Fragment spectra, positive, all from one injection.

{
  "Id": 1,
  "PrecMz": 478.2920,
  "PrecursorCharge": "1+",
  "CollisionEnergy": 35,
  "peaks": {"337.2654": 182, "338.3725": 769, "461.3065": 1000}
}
Tentative composition C23H45NO7P+. A better scan would help confirm this. Much of the strong signal is not assigned to this ion. tR 79.8 min.

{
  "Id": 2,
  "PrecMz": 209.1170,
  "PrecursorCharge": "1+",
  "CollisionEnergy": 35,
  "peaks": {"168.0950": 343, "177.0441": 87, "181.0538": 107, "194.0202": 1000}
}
Composition C12H17O3+; not identified further. A better scan would help confirm this. Much of the strong signal is not assigned to this ion. tR 79.8 min.

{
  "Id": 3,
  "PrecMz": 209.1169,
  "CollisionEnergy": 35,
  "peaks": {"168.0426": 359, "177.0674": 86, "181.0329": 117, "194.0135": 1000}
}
Composition C12H17O3+; not identified further. A better scan would help confirm this. Much of the strong signal is not assigned to this ion. tR 79.9 min.

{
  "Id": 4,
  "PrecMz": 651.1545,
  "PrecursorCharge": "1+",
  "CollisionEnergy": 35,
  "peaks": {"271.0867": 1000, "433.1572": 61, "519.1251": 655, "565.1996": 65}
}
Composition C29H31O17+; not identified further. A better scan would help confirm this. Much of the strong signal is not assigned to this ion. tR 79.9 min.

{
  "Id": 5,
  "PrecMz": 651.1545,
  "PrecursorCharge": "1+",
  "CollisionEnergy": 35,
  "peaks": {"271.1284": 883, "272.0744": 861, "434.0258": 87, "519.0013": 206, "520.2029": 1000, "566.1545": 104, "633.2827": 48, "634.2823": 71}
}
Composition C29H31O17+; not identified further. A better scan would help confirm this. Much of the strong signal is not assigned to this ion. tR 80.0 min.

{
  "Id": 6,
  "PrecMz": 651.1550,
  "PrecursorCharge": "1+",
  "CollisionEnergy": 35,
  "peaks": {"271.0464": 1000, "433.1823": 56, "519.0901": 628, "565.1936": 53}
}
Composition C29H31O17+; not identified further. A better scan would help confirm this. tR 80.0 min.

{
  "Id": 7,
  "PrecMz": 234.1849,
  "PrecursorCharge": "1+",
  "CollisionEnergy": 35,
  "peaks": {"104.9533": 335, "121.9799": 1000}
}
Composition C15H24NO+; not identified further. A better scan would help confirm this. Much of the strong signal is not assigned to this ion. tR 80.0 min.

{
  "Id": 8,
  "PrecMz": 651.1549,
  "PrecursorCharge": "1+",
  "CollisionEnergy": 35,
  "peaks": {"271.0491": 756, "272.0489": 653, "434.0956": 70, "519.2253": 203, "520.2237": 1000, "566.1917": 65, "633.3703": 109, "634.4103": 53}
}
Composition C29H31O17+; not identified further. A better scan would help confirm this. Much of the strong signal is not assigned to this ion. tR 80.0 min.

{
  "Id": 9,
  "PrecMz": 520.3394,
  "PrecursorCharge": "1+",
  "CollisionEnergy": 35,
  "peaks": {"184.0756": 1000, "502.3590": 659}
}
A weak lead: LPC 18:2, C26H50NO7P, [M+H]+. tR 80.1 min.
Peaks:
184.0756: C12H10NO+

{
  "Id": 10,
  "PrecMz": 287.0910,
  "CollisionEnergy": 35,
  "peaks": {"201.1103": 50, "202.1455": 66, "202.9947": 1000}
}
Composition C16H15O5+; not identified further. A better scan would help confirm this. Much of the strong signal is not assigned to this ion. tR 80.1 min.

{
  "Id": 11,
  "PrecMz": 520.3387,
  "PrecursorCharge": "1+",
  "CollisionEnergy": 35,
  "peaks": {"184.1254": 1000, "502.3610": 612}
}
Tentative composition C26H51NO7P+. A better scan would help confirm this. tR 80.1 min.

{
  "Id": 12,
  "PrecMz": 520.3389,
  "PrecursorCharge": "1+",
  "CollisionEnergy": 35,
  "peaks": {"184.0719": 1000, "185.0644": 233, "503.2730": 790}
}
Tentative composition C26H51NO7P+. A better scan would help confirm this. tR 80.1 min.

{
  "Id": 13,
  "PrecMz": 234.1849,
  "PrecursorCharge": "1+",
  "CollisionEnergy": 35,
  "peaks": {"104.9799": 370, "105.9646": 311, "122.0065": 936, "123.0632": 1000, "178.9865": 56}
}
Composition C15H24NO+; not identified further. A better scan would help confirm this. Much of the strong signal is not assigned to this ion. tR 80.1 min.

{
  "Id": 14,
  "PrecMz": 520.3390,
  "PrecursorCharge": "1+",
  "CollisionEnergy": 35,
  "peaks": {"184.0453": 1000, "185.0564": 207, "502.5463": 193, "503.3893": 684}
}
Composition C26H51NO7P+; not identified further. tR 80.1 min.

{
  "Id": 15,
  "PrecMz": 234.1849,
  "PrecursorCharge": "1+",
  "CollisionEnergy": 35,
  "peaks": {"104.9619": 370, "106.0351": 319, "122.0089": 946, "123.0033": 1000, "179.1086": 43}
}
Tentative composition C15H24NO+. Much of the strong signal is not assigned to this ion. tR 80.2 min.

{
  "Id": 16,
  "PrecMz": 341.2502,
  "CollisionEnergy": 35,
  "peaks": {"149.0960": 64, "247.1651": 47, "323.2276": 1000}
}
Tentative composition C20H37O2S+. A better scan would help confirm this. Much of the strong signal is not assigned to this ion. tR 80.2 min.

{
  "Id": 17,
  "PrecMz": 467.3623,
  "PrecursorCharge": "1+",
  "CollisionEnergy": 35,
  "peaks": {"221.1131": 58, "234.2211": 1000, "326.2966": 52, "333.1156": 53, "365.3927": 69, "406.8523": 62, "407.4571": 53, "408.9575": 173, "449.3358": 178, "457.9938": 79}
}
Tentative composition C30H47N2O2+. A better scan would help confirm this. tR 80.2 min.
Peaks:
234.2211: C16H28N+

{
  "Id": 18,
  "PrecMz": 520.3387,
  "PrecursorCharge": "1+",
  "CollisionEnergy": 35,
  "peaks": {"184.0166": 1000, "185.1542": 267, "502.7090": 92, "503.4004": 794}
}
Tentative composition C26H51NO7P+. A better scan would help confirm this. tR 80.2 min.
Peaks:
185.1542: C11H21O2+
184.0166: C7H7NO3P+

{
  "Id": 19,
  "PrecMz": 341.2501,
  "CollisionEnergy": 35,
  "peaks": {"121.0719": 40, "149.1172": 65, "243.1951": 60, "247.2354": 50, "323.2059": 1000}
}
Tentative composition C20H37O2S+. A better scan would help confirm this. Much of the strong signal is not assigned to this ion. tR 80.2 min.

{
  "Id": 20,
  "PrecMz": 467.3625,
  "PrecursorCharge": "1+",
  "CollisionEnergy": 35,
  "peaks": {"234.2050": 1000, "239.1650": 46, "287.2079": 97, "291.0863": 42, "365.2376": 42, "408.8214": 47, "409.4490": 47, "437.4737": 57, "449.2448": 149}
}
Tentative composition C30H47N2O2+. A better scan would help confirm this. Much of the strong signal is not assigned to this ion. tR 80.2 min.

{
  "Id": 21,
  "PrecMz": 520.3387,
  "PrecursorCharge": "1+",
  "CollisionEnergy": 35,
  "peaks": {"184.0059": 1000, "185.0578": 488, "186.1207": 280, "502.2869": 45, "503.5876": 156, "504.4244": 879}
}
Tentative composition C26H51NO7P+. A better scan would help confirm this. tR 80.2 min.

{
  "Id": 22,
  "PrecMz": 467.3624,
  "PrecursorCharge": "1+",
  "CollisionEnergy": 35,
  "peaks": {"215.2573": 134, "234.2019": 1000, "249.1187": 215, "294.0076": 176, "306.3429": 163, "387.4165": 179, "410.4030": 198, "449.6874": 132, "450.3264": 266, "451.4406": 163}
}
Tentative composition C30H47N2O2+. A better scan would help confirm this. Much of the strong signal is not assigned to this ion. tR 80.3 min.

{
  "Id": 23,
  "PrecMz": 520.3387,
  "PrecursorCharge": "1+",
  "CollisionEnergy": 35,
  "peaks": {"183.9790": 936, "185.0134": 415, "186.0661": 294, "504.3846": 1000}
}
Composition C26H51NO7P+; not identified further. A better scan would help confirm this. tR 80.3 min.

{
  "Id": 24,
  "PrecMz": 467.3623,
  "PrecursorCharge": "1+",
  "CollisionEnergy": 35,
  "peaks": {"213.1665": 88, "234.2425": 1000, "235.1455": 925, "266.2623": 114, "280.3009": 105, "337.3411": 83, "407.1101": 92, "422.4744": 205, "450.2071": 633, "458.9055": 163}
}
Tentative composition C30H47N2O2+. A better scan would help confirm this. Much of the strong signal is not assigned to this ion. tR 80.3 min.

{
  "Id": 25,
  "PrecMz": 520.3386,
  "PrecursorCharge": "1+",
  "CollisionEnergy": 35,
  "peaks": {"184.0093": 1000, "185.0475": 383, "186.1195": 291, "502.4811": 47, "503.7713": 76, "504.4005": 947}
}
Composition C26H51NO7P+; not identified further. A better scan would help confirm this. Much of the strong signal is not assigned to this ion. tR 80.3 min.

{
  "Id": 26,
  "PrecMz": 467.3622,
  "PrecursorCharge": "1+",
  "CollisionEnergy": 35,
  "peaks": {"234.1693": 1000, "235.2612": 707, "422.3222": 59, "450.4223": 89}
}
Tentative composition C30H47N2O2+. A better scan would help confirm this. Much of the strong signal is not assigned to this ion. tR 80.3 min.

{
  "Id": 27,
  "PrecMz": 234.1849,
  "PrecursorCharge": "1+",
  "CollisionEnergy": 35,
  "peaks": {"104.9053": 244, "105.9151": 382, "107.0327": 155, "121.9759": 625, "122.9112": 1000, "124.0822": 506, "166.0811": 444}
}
Composition C15H24NO+; not identified further. A better scan would help confirm this. Much of the strong signal is not assigned to this ion. tR 80.3 min.

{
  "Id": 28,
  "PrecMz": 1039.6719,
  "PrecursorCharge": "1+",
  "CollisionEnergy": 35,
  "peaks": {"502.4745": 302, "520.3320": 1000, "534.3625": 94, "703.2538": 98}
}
Tentative composition C52H101N2O14P2+. Another ion of the same compound would help confirm this. Much of the strong signal is not assigned to this ion. tR 80.3 min.

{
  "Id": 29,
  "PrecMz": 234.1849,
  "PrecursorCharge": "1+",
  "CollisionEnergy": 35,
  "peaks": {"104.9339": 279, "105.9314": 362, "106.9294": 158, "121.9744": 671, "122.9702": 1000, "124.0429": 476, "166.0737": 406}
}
Composition C15H24NO+; not identified further. A better scan would help confirm this. Much of the strong signal is not assigned to this ion. tR 80.4 min.

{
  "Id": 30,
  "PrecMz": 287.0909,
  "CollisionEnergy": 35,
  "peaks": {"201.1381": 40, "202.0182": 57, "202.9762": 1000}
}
Composition C16H15O5+; not identified further. A better scan would help confirm this. Much of the strong signal is not assigned to this ion. tR 80.4 min.

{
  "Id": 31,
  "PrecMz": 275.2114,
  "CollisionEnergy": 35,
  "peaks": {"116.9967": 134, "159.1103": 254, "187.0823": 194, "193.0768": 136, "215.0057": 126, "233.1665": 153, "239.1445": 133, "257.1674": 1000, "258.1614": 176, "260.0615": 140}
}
Tentative composition C17H27N2O+. Another ion of the same compound would help confirm this. Much of the strong signal is not assigned to this ion. tR 80.4 min.

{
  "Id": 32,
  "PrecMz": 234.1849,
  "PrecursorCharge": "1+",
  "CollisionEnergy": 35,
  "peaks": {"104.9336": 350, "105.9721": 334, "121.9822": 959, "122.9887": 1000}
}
Tentative composition C15H24NO+. Much of the strong signal is not assigned to this ion. tR 80.6 min.

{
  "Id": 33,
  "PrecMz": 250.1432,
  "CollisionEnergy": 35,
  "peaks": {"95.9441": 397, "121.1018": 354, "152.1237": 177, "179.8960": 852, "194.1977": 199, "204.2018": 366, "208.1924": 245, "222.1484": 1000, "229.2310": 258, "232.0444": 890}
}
Losses from the precursor: CO to 222.1484, C5H7NO3 to 121.1018. No confident formula. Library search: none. The spectrum may be mixed. tR 80.6 min.

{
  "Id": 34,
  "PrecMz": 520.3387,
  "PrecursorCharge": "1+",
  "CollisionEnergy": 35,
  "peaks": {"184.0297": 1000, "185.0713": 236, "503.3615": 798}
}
Composition C26H51NO7P+; not identified further. A better scan would help confirm this. tR 80.6 min.

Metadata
Listed for the study as a whole: Petroselinum crispum, blank sample
Acquired on: LTQ-FT (Thermo Fisher Scientific)
This injection: cultivar: Paramount; tissue: shoot; organism: Petroselinum crispum; treatment: greenhouse grown, 34S labeled
Data set: LC-MS analysis of parsley
